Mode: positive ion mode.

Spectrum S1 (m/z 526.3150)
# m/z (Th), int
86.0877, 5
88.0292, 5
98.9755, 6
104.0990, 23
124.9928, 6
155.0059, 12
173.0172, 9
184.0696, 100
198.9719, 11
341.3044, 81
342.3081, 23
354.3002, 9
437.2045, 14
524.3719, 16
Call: Ion formula C24H49NO9P+; adduct and structure open. This scan alone may not settle the call. RT = 7.4 min

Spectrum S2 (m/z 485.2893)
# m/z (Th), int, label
81.0608, 1, 
95.0772, 3, 
98.9760, 6, 
104.0985, 2, 
109.0942, 2, 
123.1098, 1, 
155.0052, 15, 
173.0153, 6, 
203.0282, 3, 
239.2352, 2, 
257.2466, 2, 
313.2726, 100, C19H37O3+
314.2770, 21, 
315.2777, 4, 
Call: A weak lead: LPG 16:0, C22H45O9P, [M+H]+. This ion alone may not settle the call. RT = 7.4 min

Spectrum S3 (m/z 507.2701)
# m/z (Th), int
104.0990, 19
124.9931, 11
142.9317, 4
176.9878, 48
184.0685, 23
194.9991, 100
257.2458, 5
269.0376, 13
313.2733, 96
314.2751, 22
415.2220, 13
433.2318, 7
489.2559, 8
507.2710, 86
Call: Ion formula C22H45NaO9P+; adduct and structure open. This scan alone may not settle the call. RT = 7.4 min

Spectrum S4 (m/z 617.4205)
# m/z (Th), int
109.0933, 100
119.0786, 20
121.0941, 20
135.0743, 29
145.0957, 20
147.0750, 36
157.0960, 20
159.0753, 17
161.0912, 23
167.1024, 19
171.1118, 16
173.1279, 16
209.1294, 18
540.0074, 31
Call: Best ion formula, uncertain: C40H57O5+. This scan alone may not settle the call. Much of the strong signal is not assigned to this ion. RT = 7.4 min

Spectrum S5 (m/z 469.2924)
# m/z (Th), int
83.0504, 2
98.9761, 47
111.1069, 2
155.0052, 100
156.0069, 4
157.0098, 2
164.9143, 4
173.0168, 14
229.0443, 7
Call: A weak lead: LPG O-16:1, C22H45O8P, [M+H]+. This scan alone may not settle the call. RT = 7.7 min

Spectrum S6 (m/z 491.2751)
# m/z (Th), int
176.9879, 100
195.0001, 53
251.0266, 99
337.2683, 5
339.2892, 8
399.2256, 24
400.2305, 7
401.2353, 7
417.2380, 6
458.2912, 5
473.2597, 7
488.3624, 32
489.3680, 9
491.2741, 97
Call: Best ion formula, uncertain: C22H45NaO8P+. This ion alone may not settle the call. RT = 7.7 min

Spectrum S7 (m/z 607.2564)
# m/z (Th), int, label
457.2401, 13, 
488.2161, 16, C28H30N3O5+
511.2117, 20, 
513.2313, 13, C33H29N4O2+
529.2238, 26, C33H29N4O3+
532.2114, 47, C34H30NO5+
533.2162, 13, 
534.2255, 25, C34H32NO5+
561.2510, 30, C34H33N4O4+
563.2640, 19, C34H35N4O4+
587.2307, 28, 
589.2462, 17, C35H33N4O5+
605.2393, 100, 
607.2559, 70, C35H35N4O6+ (precursor)
Call: C35H35N4O6+; most likely C35H34N4O6 as [M+H]+. No structure assigned. RT = 7.8 min.
Chance of each structure for C35H34N4O6 [M+H]+: C=Cc1c(C)c2cc3nc(cc4[nH]c(cc5nc(cc1[nH]2)C(C)=C5CCC(=O)O)c(C)c4C=CC(=O)O)C(CCC(=O)O)=C3C, p=0.29 | C=CC1=C(C)C2=NC1=CC1=NC(=CC3=NC(=C(CC(=O)OC)C4=NC(=C2)C(C)=C4CCC(=O)O)C(C(=O)O)=C3C)C(CC)=C1C (in silico), p=0.05 | other, p=0.66

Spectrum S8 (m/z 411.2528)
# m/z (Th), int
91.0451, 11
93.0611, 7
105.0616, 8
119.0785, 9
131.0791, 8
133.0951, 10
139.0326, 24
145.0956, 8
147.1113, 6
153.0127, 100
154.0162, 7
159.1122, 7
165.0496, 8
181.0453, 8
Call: Ion formula C26H35O4+; adduct and structure open. This scan alone may not settle the call. Much of the strong signal is not assigned to this ion. RT = 7.9 min

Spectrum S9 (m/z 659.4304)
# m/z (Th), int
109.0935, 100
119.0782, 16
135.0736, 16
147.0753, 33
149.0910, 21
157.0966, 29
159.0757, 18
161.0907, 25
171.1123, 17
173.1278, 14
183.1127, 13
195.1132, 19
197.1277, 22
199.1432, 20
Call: Best ion formula, uncertain: C42H59O6+. This scan alone may not settle the call. Much of the strong signal is not assigned to this ion. RT = 8.4 min

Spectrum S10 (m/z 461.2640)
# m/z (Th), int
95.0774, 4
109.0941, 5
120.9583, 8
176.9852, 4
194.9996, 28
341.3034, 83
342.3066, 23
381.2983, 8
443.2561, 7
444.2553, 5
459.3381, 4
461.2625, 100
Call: Ion formula C21H43NaO7P+; adduct and structure open. RT = 8.4 min

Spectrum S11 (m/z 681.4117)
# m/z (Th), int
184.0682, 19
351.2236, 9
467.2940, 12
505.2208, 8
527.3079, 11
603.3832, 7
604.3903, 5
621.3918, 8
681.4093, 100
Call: Ion formula C42H58NaO6+; adduct and structure open. This scan alone may not settle the call. RT = 8.4 min

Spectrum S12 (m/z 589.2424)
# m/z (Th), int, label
447.2180, 5, 
460.2265, 13, C32H30NO2+
461.2329, 10, 
492.2520, 4, 
505.2267, 9, 
529.2217, 3, 
530.2238, 4, 
533.2552, 100, C33H33N4O3+
534.2584, 16, 
561.2501, 3, 
564.2350, 5, 
565.2792, 5, 
575.2642, 3, 
589.2451, 39, C35H33N4O5+ (precursor)
Call: C35H33N4O5+; most likely C35H32N4O5 as [M+H]+. No structure assigned. This scan alone may not settle the call. RT = 8.5 min.
Chance of each structure for C35H32N4O5 [M+H]+: C=Cc1c(C)c2cc3nc(c4c5[nH]c(cc6nc(cc1[nH]2)C(C)=C6CC)c(C)c5C(=O)C4C(=O)OC)C(C=CC(=O)O)=C3C, p=0.28 | other, p=0.72

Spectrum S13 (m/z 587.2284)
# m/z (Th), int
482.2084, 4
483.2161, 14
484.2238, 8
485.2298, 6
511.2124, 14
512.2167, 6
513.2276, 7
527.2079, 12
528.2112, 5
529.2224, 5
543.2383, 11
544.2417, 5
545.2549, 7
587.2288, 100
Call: Neutral losses: CO2 to 543.2383, C2H4O2 to 527.2079, C2H2O3 to 513.2276. RT = 8.7 min

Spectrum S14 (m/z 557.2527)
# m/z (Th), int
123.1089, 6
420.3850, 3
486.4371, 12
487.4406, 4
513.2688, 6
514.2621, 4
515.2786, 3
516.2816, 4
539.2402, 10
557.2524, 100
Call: Best ion formula, uncertain: C32H38NaO7+. This scan alone may not settle the call. RT = 8.8 min

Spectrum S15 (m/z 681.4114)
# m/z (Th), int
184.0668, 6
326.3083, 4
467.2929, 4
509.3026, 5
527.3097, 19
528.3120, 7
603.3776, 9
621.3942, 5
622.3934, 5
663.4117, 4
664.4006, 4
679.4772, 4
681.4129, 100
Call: Ion formula C42H58NaO6+; adduct and structure open. This scan alone may not settle the call. RT = 8.8 min

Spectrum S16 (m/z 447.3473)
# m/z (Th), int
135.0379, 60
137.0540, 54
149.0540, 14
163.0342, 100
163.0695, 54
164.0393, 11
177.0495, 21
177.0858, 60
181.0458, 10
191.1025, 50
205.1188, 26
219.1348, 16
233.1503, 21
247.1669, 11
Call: Best ion formula, uncertain: C28H47O4+. Much of the strong signal is not assigned to this ion. RT = 9.0 min

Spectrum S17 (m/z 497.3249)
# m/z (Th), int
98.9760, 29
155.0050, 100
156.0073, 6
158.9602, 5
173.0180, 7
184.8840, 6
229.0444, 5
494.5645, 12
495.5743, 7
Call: Likely the lipid LPG O-18:1 (C24H49O8P, [M+H]+). This scan alone may not settle the call. RT = 9.1 min

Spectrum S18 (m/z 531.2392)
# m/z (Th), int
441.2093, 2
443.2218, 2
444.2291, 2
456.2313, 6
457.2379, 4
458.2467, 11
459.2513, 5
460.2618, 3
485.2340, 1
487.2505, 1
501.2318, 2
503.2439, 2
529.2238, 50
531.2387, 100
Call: Best ion formula, uncertain: C33H31N4O3+. RT = 9.1 min

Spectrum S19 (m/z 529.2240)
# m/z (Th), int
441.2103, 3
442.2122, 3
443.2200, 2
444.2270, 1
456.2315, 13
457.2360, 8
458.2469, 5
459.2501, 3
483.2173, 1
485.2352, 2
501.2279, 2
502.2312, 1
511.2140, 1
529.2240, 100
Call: Neutral losses: CO to 501.2279, CO2 to 485.2352. RT = 9.1 min

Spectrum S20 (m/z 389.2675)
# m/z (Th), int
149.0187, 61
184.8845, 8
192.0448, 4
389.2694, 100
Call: Best ion formula, uncertain: C24H37O4+. This scan alone may not settle the call. RT = 9.2 min

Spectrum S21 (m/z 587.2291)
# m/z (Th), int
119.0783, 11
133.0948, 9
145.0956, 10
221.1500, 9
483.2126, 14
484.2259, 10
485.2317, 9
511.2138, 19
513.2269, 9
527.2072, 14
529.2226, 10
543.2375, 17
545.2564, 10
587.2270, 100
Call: Neutral losses: CO2 to 543.2375, C2H4O2 to 527.2072, C2H2O3 to 513.2269. RT = 9.3 min

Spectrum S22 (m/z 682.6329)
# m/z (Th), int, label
252.2676, 9, C17H34N+
264.2679, 38, C18H34N+
265.2525, 19, C18H33O+
282.2770, 100, 
283.2812, 19, 
300.2894, 39, C18H38NO2+
301.2914, 12, 
424.3800, 7, C26H50NO3+
646.6137, 14, C42H80NO3+
647.6141, 6, 
664.6235, 68, C42H82NO4+
665.6262, 39, 
666.6287, 7, 
682.6321, 9, C42H84NO5+ (precursor)
Call: Ion formula C42H84NO5+; adduct and structure open. Likely class: Sphingolipids. RT = 9.4 min

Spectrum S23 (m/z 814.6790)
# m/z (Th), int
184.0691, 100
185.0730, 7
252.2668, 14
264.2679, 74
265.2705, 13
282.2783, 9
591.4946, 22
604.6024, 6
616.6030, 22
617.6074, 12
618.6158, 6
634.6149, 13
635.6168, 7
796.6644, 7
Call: Ion formula C47H92NO9+; adduct and structure open. Much of the strong signal is not assigned to this ion. RT = 9.4 min

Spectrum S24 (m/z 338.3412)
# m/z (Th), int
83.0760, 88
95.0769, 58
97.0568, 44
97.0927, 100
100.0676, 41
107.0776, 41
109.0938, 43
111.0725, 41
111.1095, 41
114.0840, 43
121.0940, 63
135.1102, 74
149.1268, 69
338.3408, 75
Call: Best ion formula, uncertain: C22H44NO+. This scan alone may not settle the call. Much of the strong signal is not assigned to this ion. RT = 9.5 min

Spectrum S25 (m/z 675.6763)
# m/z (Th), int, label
97.0934, 14, 
109.0922, 8, 
111.1073, 9, 
123.1113, 8, 
128.1004, 9, 
135.1081, 9, 
184.0692, 17, 
207.9953, 7, 
303.3027, 25, 
321.3143, 37, C22H41O+
322.3177, 8, 
338.3425, 100, C22H44NO+
339.3430, 21, 
342.7783, 9, 
Call: Best ion formula, uncertain: C44H87N2O2+. RT = 9.5 min

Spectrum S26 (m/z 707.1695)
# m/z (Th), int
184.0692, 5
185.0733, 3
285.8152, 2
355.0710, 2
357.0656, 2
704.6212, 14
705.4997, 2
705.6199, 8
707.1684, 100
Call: Reads as siloxane background ion. This scan alone may not settle the call. RT = 9.6 min

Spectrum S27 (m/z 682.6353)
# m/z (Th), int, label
264.2676, 33, C18H34N+
265.2555, 19, 
266.2537, 10, 
282.2780, 100, C18H36NO+
283.2816, 23, 
284.8134, 10, 
300.2896, 44, C18H38NO2+
301.2919, 12, 
347.0945, 14, 
424.3767, 9, C26H50NO3+
646.6147, 16, C42H80NO3+
664.6229, 86, C42H82NO4+
665.6295, 39, 
666.6299, 10, 
Call: A weak lead: Cer 42:1;O4, C42H83NO5, [M+H]+. RT = 9.9 min

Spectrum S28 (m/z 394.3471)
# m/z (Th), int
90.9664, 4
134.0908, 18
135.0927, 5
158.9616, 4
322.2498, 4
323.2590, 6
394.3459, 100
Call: Ion formula C28H44N+; adduct and structure open. This scan alone may not settle the call. RT = 9.9 min

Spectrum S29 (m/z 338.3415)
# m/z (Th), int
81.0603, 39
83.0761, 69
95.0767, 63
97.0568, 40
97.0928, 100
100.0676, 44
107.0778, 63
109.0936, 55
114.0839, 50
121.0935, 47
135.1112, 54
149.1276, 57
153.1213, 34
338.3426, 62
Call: Ion formula C22H44NO+; adduct and structure open. This scan alone may not settle the call. Much of the strong signal is not assigned to this ion. RT = 9.9 min

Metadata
Sample origin: Kyphosus hawaiiensis
Acquired on: maXis
Preparation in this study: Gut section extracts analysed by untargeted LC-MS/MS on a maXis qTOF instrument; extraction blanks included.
Study design: Untargeted metabolomics of gut sections from Kyphosus fish fed monodiets of seaweeds (Sargassum, Gracilaria or a mixture) in captivity, compared with wild-caught fish. The design compares diets and gut sections.
Material: hindgut
Treatment: wild diet
Setting: wild-caught
Dataset: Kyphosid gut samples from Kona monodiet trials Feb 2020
